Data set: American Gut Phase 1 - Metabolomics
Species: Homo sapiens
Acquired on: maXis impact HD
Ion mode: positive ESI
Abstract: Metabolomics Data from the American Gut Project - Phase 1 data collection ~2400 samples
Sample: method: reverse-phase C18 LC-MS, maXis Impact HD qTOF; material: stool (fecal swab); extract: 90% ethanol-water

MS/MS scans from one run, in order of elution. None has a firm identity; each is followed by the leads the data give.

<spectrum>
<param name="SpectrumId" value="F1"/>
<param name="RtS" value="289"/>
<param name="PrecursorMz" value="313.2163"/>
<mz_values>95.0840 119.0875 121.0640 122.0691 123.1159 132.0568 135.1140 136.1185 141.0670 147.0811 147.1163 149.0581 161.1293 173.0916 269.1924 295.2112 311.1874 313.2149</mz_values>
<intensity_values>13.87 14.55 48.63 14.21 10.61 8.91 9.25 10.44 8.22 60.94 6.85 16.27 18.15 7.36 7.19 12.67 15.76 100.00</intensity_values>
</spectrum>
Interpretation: Peaks explained: 149.0581 C9H9O2+, 147.1163 C11H15+, 123.1159 C9H15+, 121.0640 C8H9O+. Likely formula C21H28O2 ([M+H]+, ion C21H29O2+).

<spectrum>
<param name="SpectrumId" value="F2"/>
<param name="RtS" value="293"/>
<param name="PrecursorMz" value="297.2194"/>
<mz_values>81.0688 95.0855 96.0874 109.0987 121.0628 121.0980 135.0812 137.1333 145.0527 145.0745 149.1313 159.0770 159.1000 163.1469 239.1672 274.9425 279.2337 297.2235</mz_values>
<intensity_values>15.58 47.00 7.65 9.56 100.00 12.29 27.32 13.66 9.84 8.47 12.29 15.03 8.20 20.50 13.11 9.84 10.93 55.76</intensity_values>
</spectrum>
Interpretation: By mass alone: 163.1469 C12H19+, 149.1313 C11H17+, 95.0855 C7H11+, 81.0688 C6H9+. No formula scored well. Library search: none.

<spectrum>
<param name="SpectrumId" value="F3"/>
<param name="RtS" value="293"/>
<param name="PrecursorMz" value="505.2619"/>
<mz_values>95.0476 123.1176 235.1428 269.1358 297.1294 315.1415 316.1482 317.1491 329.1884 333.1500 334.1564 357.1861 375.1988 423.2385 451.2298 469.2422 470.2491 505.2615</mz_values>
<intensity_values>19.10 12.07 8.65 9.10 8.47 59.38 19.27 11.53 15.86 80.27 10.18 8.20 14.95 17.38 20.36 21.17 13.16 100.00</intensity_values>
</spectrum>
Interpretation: Neutral losses: 3 H2O to 451.2298. No formula scored well. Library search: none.

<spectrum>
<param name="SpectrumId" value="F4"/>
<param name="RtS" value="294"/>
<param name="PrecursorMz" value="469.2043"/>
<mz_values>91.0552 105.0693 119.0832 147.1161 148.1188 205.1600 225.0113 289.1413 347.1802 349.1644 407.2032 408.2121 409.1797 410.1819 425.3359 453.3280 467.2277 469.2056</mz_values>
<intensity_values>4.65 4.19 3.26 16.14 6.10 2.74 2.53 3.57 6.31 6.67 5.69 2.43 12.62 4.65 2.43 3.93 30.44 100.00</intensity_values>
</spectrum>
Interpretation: Neutral losses: C6H12O6 to 289.1413. By mass alone: 147.1161 C11H15+, 105.0693 C8H9+. No formula scored well. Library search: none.

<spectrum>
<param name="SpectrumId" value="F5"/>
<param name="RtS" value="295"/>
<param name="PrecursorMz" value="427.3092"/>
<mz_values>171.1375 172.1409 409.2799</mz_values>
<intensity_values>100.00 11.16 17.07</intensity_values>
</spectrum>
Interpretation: By mass alone: 171.1375 C10H19O2+. Ranked ion formulas (unconfirmed): C22H43N4O2S+, score 0.22. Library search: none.

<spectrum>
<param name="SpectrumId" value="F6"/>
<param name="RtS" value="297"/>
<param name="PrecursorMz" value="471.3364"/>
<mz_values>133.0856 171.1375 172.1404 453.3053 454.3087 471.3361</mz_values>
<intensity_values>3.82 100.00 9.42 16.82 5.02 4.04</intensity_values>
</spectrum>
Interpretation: By mass alone: 171.1375 C10H19O2+. Ranked ion formulas (unconfirmed): C24H47N4O3S+, score 0.08. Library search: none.

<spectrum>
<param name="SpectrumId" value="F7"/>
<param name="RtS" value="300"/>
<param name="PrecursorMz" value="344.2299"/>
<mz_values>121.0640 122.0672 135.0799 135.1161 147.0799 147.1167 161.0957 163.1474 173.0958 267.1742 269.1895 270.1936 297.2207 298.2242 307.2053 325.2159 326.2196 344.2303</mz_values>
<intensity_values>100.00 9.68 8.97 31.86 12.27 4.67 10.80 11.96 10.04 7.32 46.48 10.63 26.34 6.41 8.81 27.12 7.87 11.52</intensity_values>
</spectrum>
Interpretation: By mass alone: 163.1474 C12H19+, 135.1161 C10H15+, 135.0799 C9H11O+, 121.0640 C8H9O+. No formula scored well. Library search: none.

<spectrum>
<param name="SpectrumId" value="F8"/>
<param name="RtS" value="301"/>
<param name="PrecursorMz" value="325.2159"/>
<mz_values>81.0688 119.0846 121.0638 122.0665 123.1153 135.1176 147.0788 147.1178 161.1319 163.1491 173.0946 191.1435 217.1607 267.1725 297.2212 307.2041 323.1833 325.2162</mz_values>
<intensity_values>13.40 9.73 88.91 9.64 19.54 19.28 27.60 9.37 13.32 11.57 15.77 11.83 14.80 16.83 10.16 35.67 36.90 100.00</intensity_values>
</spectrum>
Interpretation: Neutral losses: H2O to 307.2041. The ion is C22H29O2+. This scan alone may not settle the call. Estimated probability 0.96.
Possible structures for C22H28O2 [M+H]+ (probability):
CCCC1=CC2C(CCC3(C)C(=O)CCC23)C2(C)C=CC(=O)C=C12: 7%
CCC=C1CC2C(CCC3(C)C(=O)CCC23)C2(C)C=CC(=O)C=C12: 4%
CC=C1CC2C3CCC(=O)C3(C)CCC2C2(C)C(C)=CC(=O)C=C12: 3%
C=C1CC2C(CCC3(C)C(=O)CCC23)C2(C)C=CC(=O)C(CC)=C12: 3%
not listed: 83%
